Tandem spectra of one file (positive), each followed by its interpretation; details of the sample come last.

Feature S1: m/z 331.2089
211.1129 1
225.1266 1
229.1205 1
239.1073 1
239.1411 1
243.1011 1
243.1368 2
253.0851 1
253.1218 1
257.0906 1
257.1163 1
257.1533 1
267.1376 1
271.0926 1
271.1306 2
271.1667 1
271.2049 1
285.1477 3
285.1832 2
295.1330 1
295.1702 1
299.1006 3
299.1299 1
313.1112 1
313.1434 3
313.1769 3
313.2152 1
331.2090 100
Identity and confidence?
Reads as calcium adduct ion (CaC15H35N2OS+). Estimated probability 0.53. Observed at 5.9 min.

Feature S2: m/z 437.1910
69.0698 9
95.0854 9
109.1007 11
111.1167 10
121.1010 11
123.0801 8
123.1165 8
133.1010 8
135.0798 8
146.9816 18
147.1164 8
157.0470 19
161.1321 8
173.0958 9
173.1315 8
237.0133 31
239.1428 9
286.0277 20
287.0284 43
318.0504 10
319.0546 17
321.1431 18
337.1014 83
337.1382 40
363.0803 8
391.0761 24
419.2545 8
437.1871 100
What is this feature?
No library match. Candidate ion formulas, none certain: C17H35NaO9P+ 0.09. Fragments with one fitting formula: 173.1315 C13H17+, 161.1321 C12H17+, 147.1164 C11H15+, 135.0798 C9H11O+, 133.1010 C10H13+, 123.1165 C9H15+, 123.0801 C8H11O+, 121.1010 C9H13+, 111.1167 C8H15+, 109.1007 C8H13+, 95.0854 C7H11+, 69.0698 C5H9+. Observed at 8.4 min.

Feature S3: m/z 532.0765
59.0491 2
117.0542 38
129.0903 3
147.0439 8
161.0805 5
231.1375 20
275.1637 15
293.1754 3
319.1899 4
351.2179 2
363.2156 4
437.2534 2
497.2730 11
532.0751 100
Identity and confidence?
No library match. No formula scored well. Fragments with one fitting formula: 161.0805 C7H13O4+, 129.0903 C7H13O2+, 117.0542 C5H9O3+. Observed at 7.7 min.

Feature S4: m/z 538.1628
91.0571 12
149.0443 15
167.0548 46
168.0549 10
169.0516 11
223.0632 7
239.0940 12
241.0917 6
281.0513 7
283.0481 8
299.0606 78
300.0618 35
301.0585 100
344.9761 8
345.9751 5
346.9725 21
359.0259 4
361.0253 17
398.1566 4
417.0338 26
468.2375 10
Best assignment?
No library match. No formula scored well. Fragments with one fitting formula: 168.0549 C10H6N3+, 149.0443 C5H9O5+. Observed at 12.7 min.

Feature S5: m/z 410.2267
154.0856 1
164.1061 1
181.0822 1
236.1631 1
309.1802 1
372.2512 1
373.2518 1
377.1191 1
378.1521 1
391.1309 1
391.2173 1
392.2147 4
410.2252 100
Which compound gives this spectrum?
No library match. No formula scored well. Losses from the precursor: H2O to 392.2147. Fragments with one fitting formula: 154.0856 C8H12NO2+. Observed at 5.2 min.

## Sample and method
Source given for the study: environmental samples
Mass spectrometer: LTQ Orbitrap Elite
Study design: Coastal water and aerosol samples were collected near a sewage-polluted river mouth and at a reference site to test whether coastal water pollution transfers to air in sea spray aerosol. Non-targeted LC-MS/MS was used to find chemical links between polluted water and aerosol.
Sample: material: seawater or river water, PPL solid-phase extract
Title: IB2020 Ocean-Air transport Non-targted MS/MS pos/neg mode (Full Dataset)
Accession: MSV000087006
